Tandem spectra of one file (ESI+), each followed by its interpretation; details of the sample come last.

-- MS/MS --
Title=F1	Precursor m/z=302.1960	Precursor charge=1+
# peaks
84.045 ... 21 "C4H6NO+"
100.039 ... 11 "C4H6NO2+"
102.055 ... 12 "C4H8NO2+"
106.085 ... 2
126.055 ... 9 "C6H8NO2+"
154.051 ... 16 "C7H8NO3+"
156.102 ... 13 "C8H14NO2+"
158.118 ... 100 "C8H16NO2+"
228.124 ... 72 "C11H18NO4+ loss of C4H10O"
274.201 ... 13 "C14H28NO4+ loss of CO"
Ion C15H28NO5+, likely [M+H]+ of C15H27NO5; structure open. (p = 0.88). RT 4.7 min.

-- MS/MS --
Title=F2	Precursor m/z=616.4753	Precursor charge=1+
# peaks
139.076 ... 4 "C8H11O2+"
149.060 ... 4 "C9H9O2+"
167.071 ... 6 "C9H11O3+"
185.081 ... 5 "C9H13O4+"
189.084 ... 3
195.065 ... 7 "C10H11O4+"
195.100 ... 8
213.076 ... 100 "C10H13O5+"
251.266 ... 3
269.139 ... 8 "C14H21O5+"
335.218 ... 15
336.223 ... 4
383.310 ... 4
387.773 ... 4
391.790 ... 4
399.278 ... 4
424.331 ... 4
616.468 ... 31
Tentative composition C34H66NO8+. (p = 0.57). RT 6.0 min.

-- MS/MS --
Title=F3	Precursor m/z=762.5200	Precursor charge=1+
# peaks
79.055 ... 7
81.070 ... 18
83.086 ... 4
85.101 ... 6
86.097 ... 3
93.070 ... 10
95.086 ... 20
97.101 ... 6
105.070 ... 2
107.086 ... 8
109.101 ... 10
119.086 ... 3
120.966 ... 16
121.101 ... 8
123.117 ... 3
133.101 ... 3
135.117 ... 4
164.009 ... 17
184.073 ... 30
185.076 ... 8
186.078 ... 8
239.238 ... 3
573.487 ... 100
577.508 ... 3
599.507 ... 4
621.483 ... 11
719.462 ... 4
By mass alone: 121.101 C9H13+, 109.101 C8H13+, 107.086 C8H11+, 97.101 C7H13+, 95.086 C7H11+, 93.070 C7H9+, 85.101 C6H13+, 81.070 C6H9+, 79.055 C6H7+. RT 5.4 min.

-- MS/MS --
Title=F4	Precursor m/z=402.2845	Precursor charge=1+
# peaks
107.086 ... 13 "C8H11+"
121.101 ... 12 "C9H13+"
149.096 ... 21 "C10H13O+"
167.107 ... 53 "C10H15O2+"
177.091 ... 7 "C11H13O2+"
195.102 ... 22 "C11H15O3+"
213.112 ... 100 "C11H17O4+"
283.263 ... 15 "C18H35O2+"
Tentative composition C21H40NO6+. (p = 0.66). RT 5.4 min.

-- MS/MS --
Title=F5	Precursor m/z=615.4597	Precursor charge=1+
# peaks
195.099 ... 25 "C9H16NaO3+"
235.130 ... 29 "C12H20NaO3+"
303.229 ... 6 "C18H32NaO2+"
335.219 ... 93 "C18H32NaO4+"
615.460 ... 100 "C36H64NaO6+ (precursor)"
Tentative composition C36H64NaO6+. (p = 0.74). RT 6.0 min.

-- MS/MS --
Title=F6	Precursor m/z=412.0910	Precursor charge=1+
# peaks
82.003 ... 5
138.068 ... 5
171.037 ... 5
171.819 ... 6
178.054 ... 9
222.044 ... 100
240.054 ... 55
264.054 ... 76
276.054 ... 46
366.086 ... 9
Formula candidates: C21H15N3NaO5+ 0.62; C17H19ClN3O7+ 0.38. Top candidate: [M+Na]+ of C21H15N3O5. RT 0.6 min.

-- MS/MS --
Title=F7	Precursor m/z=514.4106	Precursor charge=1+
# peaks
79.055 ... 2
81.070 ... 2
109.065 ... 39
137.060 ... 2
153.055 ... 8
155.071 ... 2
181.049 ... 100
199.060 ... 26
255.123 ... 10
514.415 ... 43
By mass alone: 153.055 C8H9O3+, 109.065 C7H9O+. RT 6.2 min.

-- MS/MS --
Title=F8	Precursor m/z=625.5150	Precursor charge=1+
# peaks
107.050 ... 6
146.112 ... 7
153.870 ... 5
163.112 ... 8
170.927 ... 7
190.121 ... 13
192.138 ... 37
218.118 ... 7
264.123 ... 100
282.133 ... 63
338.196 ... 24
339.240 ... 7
Formula candidates: C36H69N2O6+ 0.87. Under C36H69N2O6+: fragment formulas: 338.196 C18H28NO5+, 282.133 C14H20NO5+, 264.123 C14H18NO4+, 218.118 C13H16NO2+, 192.138 C12H18NO+, 163.112 C11H15O+, 107.050 C7H7O+. RT 6.1 min.

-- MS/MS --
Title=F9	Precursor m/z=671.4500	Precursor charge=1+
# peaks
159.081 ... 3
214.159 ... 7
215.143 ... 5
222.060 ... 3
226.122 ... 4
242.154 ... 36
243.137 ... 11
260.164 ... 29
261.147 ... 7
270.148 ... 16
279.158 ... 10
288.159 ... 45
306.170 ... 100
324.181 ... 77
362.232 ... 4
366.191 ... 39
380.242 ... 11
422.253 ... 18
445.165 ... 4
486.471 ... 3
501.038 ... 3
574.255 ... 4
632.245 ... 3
Formula candidates: C35H63N2O10+ 0.08. RT 5.7 min.

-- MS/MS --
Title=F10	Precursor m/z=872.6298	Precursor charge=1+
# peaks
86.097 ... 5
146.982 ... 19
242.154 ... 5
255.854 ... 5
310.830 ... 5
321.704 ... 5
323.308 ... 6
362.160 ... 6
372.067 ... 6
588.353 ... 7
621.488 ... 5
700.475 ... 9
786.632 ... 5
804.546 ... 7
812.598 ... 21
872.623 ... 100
Neutral losses: C3H2O3 to 786.632. By mass alone: 86.097 C5H12N+. RT 7.0 min.

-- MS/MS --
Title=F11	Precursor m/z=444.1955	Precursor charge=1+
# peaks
183.074 ... 5 "C6H12N2NaO3+"
209.054 ... 6 "C7H10N2NaO4+"
251.101 ... 16 "C10H16N2NaO4+"
265.116 ... 1
266.124 ... 2 "C10H20NO7+"
282.142 ... 37 "C11H21N3NaO4+"
294.142 ... 8 "C12H21N3NaO4+"
324.153 ... 45 "C13H23N3NaO5+"
408.175 ... 7
444.196 ... 100 "C17H31N3NaO9+ (precursor)"
Tentative composition C17H31N3NaO9+. (p = 0.70). RT 0.5 min.

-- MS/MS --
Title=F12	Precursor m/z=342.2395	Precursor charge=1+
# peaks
86.097 ... 100 "C5H12N+"
116.071 ... 81 "C5H10NO2+"
199.180 ... 56 "C11H23N2O+"
227.176 ... 20 "C12H23N2O2+"
256.111 ... 2
Tentatively Ile-Ile-Pro, CCC(C)C(N)C(=O)NC(C(=O)N1CCCC1C(=O)O)C(C)CC or a related isomer (C17H31N3O4, [M+H]+). Likely class: Carboxylic acids and derivatives. (p = 0.52). RT 1.9 min.
Structure candidates for C17H31N3O4 [M+H]+, most likely first: Ile-Ile-Pro, CCC(C)C(N)C(=O)NC(C(=O)N1CCCC1C(=O)O)C(C)CC, p=0.25; Ile-Leu-Pro, CCC(C)C(N)C(=O)NC(CC(C)C)C(=O)N1CCCC1C(=O)O, p=0.08; Leu-Ile-Pro, CCC(C)C(NC(=O)C(N)CC(C)C)C(=O)N1CCCC1C(=O)O, p=0.05; Leu-Leu-Pro, CC(C)CC(N)C(=O)NC(CC(C)C)C(=O)N1CCCC1C(=O)O, p=0.05; other, p=0.57

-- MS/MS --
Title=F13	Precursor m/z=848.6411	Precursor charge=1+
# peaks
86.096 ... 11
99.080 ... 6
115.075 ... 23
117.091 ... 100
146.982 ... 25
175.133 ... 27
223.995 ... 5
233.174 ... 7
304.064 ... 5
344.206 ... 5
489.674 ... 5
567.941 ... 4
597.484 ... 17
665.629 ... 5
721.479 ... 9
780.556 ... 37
By mass alone: 117.091 C6H13O2+, 115.075 C6H11O2+, 86.096 C5H12N+. RT 5.2 min.

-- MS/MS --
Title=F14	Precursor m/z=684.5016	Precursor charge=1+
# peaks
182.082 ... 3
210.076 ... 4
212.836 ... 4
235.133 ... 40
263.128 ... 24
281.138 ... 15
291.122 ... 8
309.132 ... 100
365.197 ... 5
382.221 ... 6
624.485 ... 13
Formula candidates: C38H70NO9+ 0.23. RT 6.2 min.

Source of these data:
Mass spectrometer: Q-Exactive
Run type: blank
Data set: Corn Time Laps II
Keywords: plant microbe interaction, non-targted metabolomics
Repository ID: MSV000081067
